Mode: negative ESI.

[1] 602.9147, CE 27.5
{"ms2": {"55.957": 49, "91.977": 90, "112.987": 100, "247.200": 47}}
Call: Likely inorganic or metal-containing ion. Estimated probability 0.65. Elutes at 36.1 min.

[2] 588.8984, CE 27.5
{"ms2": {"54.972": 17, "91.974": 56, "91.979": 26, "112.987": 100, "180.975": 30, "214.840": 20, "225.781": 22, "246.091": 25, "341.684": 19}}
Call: Likely inorganic or metal-containing ion. Estimated probability 0.80. Elutes at 36.4 min.

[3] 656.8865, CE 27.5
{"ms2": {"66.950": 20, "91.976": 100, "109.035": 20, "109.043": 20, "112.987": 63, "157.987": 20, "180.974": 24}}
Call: Likely inorganic or metal-containing ion. Estimated probability 0.65. Elutes at 36.4 min.

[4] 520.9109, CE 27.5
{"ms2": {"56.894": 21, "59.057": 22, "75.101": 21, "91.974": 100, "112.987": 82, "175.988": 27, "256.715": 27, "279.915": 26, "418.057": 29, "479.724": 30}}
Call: Likely inorganic or metal-containing ion. Estimated probability 0.65. Elutes at 36.5 min.

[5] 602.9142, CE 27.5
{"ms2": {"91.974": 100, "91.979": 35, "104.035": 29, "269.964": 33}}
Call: Likely inorganic or metal-containing ion. Estimated probability 0.65. Elutes at 36.5 min.

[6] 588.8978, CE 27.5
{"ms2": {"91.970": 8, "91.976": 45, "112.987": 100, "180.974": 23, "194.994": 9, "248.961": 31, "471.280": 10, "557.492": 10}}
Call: Likely inorganic or metal-containing ion. Estimated probability 0.80. Elutes at 36.7 min.

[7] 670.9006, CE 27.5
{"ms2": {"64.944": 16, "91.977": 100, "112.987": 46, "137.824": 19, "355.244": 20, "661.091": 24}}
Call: Likely inorganic or metal-containing ion. Estimated probability 0.65. Elutes at 36.7 min.

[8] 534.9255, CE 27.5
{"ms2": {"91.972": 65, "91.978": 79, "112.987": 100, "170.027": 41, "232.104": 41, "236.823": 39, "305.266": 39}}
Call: Likely inorganic or metal-containing ion. This scan alone may not settle the call. Estimated probability 0.78. Elutes at 36.7 min.

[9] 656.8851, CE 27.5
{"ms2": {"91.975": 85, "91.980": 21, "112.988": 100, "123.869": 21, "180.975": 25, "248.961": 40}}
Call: Likely inorganic or metal-containing ion. Estimated probability 0.80. Elutes at 36.8 min.

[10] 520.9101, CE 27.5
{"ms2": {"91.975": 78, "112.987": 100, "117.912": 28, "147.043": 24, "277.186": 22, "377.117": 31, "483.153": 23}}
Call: Likely inorganic or metal-containing ion. This scan alone may not settle the call. Estimated probability 0.78. Elutes at 36.8 min.

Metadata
Organism or sample type: Mus musculus
MS platform: Thermo Q Exactive Orbitrap
Treatment: vehicle
Medium: high-fat diet
Material: blood plasma
Sample metadata: sample source: Plasma; diet: HFD
Dataset: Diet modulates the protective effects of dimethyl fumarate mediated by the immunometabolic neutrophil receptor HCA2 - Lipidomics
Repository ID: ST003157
